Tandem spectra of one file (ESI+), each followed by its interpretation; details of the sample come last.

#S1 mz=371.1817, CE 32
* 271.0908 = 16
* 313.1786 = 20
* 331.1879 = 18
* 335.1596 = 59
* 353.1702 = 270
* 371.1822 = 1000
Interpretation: Best ion formula, uncertain: C20H28NaO5+. This scan alone may not settle the call. Observed at 677 s.

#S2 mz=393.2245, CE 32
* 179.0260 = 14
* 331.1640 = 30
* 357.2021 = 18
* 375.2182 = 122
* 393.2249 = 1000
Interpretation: The ion is C20H34NaO6+. This scan alone may not settle the call. Observed at 680 s.

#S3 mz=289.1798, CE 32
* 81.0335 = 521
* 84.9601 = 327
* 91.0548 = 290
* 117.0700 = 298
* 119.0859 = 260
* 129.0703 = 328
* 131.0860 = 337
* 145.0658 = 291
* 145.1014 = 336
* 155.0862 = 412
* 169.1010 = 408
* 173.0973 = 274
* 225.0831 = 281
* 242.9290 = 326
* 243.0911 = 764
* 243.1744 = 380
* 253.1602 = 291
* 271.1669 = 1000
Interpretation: Precursor loses CH2O2 to 243.1744. Low-mass fragments fit 169.1010 C13H13+, 155.0862 C12H11+, 145.1014 C11H13+, 131.0860 C10H11+, 129.0703 C10H9+, 119.0859 C9H11+, 117.0700 C9H9+, 91.0548 C7H7+, 81.0335 C5H5O+. Observed at 674 s.

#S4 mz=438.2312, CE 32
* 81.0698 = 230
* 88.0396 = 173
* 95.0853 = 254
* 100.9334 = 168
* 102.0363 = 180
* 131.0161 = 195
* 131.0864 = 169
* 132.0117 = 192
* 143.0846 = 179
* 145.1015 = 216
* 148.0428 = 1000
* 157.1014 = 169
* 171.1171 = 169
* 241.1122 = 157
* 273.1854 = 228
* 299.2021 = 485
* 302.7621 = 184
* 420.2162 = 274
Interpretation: Low-mass fragments fit 171.1171 C13H15+, 157.1014 C12H13+, 145.1015 C11H13+, 95.0853 C7H11+, 88.0396 C3H6NO2+, 81.0698 C6H9+. Observed at 680 s.

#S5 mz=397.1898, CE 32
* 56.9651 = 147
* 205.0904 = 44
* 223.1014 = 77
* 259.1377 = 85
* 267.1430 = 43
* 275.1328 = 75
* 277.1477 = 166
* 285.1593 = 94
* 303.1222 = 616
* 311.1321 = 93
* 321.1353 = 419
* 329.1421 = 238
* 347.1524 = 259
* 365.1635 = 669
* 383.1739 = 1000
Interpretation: Precursor loses CH4O to 365.1635. Observed at 681 s.

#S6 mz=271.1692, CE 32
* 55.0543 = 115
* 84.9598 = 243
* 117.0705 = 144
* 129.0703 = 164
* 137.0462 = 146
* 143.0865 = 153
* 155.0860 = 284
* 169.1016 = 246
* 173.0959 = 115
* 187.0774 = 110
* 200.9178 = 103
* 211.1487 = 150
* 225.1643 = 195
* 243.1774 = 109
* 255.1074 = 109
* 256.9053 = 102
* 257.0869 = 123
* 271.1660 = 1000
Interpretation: Precursor loses CH2O2 to 225.1643, C2H4O2 to 211.1487. Low-mass fragments fit 169.1016 C13H13+, 155.0860 C12H11+, 129.0703 C10H9+, 117.0705 C9H9+, 55.0543 C4H7+. Observed at 674 s.

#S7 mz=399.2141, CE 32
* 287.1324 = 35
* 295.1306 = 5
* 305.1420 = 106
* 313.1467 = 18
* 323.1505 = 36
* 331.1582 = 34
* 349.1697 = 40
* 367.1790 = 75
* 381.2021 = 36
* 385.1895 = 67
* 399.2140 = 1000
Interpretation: Best ion formula, uncertain: C22H32NaO5+. This scan alone may not settle the call. Observed at 680 s.

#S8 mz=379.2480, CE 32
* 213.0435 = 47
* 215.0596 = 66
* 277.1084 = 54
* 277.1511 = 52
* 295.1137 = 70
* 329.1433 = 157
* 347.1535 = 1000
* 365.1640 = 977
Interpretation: The ion is C22H35O5+. This scan alone may not settle the call. Much of the strong signal is not assigned to this ion. Observed at 675 s.

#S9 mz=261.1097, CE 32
* 84.9599 = 185
* 91.0537 = 144 C7H7+
* 105.0702 = 121 C8H9+
* 117.0699 = 195 C9H9+
* 131.0855 = 551 C10H11+
* 133.1018 = 146 C10H13+
* 135.0128 = 241
* 145.1016 = 553 C11H13+
* 147.1173 = 128 C11H15+
* 159.1176 = 183 C12H15+
* 187.1484 = 165
* 191.1071 = 218 C12H15O2+
* 201.0433 = 220
* 201.1642 = 120
* 203.1043 = 1000 C11H16NaO2+
* 214.9587 = 135
* 215.1803 = 503
* 243.1783 = 127
Interpretation: Best ion formula, uncertain: C13H18NaO4+. This spectrum alone may not be enough to confirm it. Estimated probability 0.64. Observed at 674 s.

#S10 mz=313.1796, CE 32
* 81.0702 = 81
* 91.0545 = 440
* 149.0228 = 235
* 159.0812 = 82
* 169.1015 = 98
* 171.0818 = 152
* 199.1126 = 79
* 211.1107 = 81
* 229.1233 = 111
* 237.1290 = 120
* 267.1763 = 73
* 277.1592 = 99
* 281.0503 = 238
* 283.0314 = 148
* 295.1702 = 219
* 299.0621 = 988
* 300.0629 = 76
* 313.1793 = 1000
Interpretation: Precursor loses H2O to 295.1702, 2 H2O to 277.1592. Low-mass fragments fit 169.1015 C13H13+, 91.0545 C7H7+, 81.0702 C6H9+. Observed at 682 s.

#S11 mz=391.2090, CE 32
* 71.0859 = 37 C5H11+
* 149.0236 = 379 C8H5O3+
* 149.0487 = 35
* 167.0351 = 49
* 277.0947 = 36
* 316.8833 = 24
* 373.1878 = 74
* 391.2074 = 1000 C20H32NaO6+ (precursor)
Interpretation: C20H32NaO6+; most likely C20H32O6 as [M+Na]+. No structure assigned. This scan alone may not settle the call. Estimated probability 0.77. Observed at 681 s.

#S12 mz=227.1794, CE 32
* 57.0701 = 18 C4H9+
* 84.9597 = 30
* 117.0703 = 21 C9H9+
* 129.0701 = 85 C10H9+
* 131.0860 = 31 C10H11+
* 133.1012 = 20 C10H13+
* 143.0857 = 147 C11H11+
* 145.1015 = 39 C11H13+
* 147.1166 = 24 C11H15+
* 157.1013 = 143 C12H13+
* 159.1173 = 27 C12H15+
* 171.1168 = 237 C13H15+
* 185.1326 = 155 C14H17+
* 195.0992 = 24
* 199.1482 = 27 C15H19+
* 209.1540 = 260
* 212.9467 = 17
* 227.1800 = 1000 C17H23+ (precursor)
Interpretation: The ion is C17H23+. Estimated probability 1.00. The spectrum may be mixed. Observed at 676 s.

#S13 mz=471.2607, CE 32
* 137.0459 = 1000 C5H5N4O+
* 167.0897 = 52
* 185.0981 = 84
* 203.1433 = 75 C14H19O+
* 281.1894 = 135 C20H25O+
* 299.2012 = 438 C20H27O2+
* 317.2114 = 751 C20H29O3+
* 453.2510 = 319 C25H33N4O4+
* 471.2564 = 292 C25H35N4O5+ (precursor)
Interpretation: Best ion formula, uncertain: C25H35N4O5+. This scan alone may not settle the call. Estimated probability 0.72. Observed at 675 s.

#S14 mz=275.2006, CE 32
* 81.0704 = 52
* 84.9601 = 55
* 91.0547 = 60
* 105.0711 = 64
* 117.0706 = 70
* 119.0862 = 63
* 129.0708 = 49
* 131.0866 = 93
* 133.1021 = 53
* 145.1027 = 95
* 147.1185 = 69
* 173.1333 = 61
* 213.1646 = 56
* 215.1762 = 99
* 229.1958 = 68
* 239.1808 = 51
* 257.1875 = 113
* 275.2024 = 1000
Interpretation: The ion is C18H27O2+. May be an in-source fragment. Observed at 681 s.

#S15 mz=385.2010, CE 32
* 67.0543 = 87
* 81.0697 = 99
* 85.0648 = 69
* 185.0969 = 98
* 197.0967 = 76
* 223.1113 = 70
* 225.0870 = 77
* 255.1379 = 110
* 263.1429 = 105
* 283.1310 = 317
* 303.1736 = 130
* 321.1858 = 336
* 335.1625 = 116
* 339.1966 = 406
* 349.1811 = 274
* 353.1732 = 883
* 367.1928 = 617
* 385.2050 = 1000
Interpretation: Precursor loses 2 H2O to 349.1811, CH2O2 to 339.1966, CH2O2 + H2O to 321.1858. Low-mass fragments fit 85.0648 C5H9O+, 81.0697 C6H9+, 67.0543 C5H7+. Observed at 674 s.

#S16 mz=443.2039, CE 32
* 298.1172 = 11
* 316.1302 = 46 C18H20O5+•
* 397.1992 = 31 C22H30NaO5+
* 425.1937 = 229 C23H30NaO6+
* 443.2040 = 1000 C23H32NaO7+ (precursor)
Interpretation: Best ion formula, uncertain: C23H32NaO7+. Estimated probability 0.76. Observed at 673 s.
Ranked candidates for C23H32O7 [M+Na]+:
O=C(O)C1(CCCCCc2cc(O)c(CCCCC3(C(=O)O)CC3)c(O)c2O)CC1: 0.10
O=C(O)C1(CCCCCc2c(O)cc(CCCCC3(C(=O)O)CC3)c(O)c2O)CC1: 0.10
O=C(O)C1(CCCCCc2c(O)c(O)cc(CCCCC3(C(=O)O)CC3)c2O)CC1: 0.09
O=C(O)C1(CCCCCc2c(O)c(O)cc(O)c2CCCCC2(C(=O)O)CC2)CC1: 0.09
O=C(O)C1(CCCCCc2c(CCCCC3(C(=O)O)CC3)cc(O)c(O)c2O)CC1: 0.08
not listed: 0.54

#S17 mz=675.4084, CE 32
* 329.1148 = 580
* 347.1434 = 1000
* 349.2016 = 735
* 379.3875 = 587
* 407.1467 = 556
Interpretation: Best ion formula, uncertain: C36H60NaO10+. Observed at 678 s.

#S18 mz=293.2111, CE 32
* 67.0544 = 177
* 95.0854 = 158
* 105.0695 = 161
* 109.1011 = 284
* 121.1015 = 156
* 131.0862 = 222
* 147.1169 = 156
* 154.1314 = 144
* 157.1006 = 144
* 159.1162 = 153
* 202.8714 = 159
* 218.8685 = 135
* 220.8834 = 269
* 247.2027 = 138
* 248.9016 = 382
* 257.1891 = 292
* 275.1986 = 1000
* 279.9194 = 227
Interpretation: Precursor loses 2 H2O to 257.1891. Low-mass fragments fit 147.1169 C11H15+, 131.0862 C10H11+, 121.1015 C9H13+, 109.1011 C8H13+, 105.0695 C8H9+, 95.0854 C7H11+, 67.0544 C5H7+. Observed at 681 s.

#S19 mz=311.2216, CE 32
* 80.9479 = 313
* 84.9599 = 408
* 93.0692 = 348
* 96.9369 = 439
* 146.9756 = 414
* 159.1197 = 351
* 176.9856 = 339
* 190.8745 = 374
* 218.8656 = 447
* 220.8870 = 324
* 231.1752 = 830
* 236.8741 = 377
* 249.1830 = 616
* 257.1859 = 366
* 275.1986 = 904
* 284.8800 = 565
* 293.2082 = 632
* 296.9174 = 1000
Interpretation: Best ion formula, uncertain: C18H31O4+. Observed at 681 s.

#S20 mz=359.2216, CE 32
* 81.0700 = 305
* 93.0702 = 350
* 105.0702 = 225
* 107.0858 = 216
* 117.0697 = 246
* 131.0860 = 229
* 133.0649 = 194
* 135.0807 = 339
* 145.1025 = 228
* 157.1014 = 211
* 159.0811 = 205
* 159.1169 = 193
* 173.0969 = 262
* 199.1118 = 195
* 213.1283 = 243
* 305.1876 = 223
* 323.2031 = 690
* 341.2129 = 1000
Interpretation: Low-mass fragments fit 159.1169 C12H15+, 157.1014 C12H13+, 135.0807 C9H11O+, 131.0860 C10H11+, 117.0697 C9H9+, 107.0858 C8H11+, 105.0702 C8H9+, 93.0702 C7H9+, 81.0700 C6H9+. Observed at 678 s.

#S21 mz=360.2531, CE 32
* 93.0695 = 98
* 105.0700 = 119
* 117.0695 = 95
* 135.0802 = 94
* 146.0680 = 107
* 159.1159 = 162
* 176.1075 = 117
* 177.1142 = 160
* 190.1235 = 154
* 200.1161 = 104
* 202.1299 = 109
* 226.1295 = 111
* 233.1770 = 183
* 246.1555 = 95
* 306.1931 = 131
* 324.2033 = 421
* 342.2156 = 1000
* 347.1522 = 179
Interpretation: Low-mass fragments fit 135.0802 C9H11O+, 117.0695 C9H9+, 105.0700 C8H9+, 93.0695 C7H9+. Observed at 675 s.

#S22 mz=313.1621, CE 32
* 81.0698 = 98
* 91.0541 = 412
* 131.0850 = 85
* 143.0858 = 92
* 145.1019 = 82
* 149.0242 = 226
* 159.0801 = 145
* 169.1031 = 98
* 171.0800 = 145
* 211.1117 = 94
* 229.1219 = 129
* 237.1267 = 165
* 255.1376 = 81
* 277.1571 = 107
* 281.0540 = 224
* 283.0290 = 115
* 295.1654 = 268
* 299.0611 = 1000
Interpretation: Low-mass fragments fit 145.1019 C11H13+, 143.0858 C11H11+, 91.0541 C7H7+, 81.0698 C6H9+. The spectrum may be mixed. Observed at 677 s.

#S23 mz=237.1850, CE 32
* 67.0544 = 352 C5H7+
* 73.0468 = 186
* 81.0699 = 407 C6H9+
* 93.0700 = 336 C7H9+
* 95.0856 = 312 C7H11+
* 107.0856 = 346 C8H11+
* 109.1014 = 272 C8H13+
* 121.1013 = 450 C9H13+
* 123.1169 = 208 C9H15+
* 131.0852 = 199
* 135.1167 = 334 C10H15+
* 149.0964 = 330 C10H13O+
* 177.1634 = 285 C13H21+
* 201.1635 = 160 C15H21+
* 207.0688 = 216
* 219.1755 = 221 C15H23O+
* 223.0636 = 1000
* 237.1861 = 387 C15H25O2+ (precursor)
Interpretation: C15H25O2+; most likely C15H24O2 as [M+H]+. No structure assigned. Estimated probability 0.82. The spectrum may be mixed. Observed at 676 s.

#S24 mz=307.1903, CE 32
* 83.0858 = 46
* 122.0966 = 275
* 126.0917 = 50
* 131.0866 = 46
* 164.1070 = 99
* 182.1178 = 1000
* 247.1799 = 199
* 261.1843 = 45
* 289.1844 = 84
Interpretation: The ion is C18H27O4+. This scan alone may not settle the call. Much of the strong signal is not assigned to this ion. Observed at 674 s.

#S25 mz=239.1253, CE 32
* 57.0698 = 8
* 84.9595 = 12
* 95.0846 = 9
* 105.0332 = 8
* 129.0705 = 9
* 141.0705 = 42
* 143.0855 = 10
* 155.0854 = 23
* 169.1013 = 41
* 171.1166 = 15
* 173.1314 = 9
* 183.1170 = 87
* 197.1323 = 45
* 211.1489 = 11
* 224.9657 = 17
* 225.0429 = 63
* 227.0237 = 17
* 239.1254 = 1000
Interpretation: Reads as siloxane background ion. This scan alone may not settle the call. Estimated probability 0.93. Observed at 677 s.

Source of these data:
Acquired on: Thermo Q Exactive HF-X Orbitrap
Preparation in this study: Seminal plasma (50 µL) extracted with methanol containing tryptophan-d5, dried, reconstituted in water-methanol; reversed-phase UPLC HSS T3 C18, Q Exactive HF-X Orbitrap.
Run type: pooled QC
This injection: chromatography: Reversed phase; Acquity UPLC HSS T3 C18 (100 x 2.1mm, 1.8um); material: Seminal plasma
Project: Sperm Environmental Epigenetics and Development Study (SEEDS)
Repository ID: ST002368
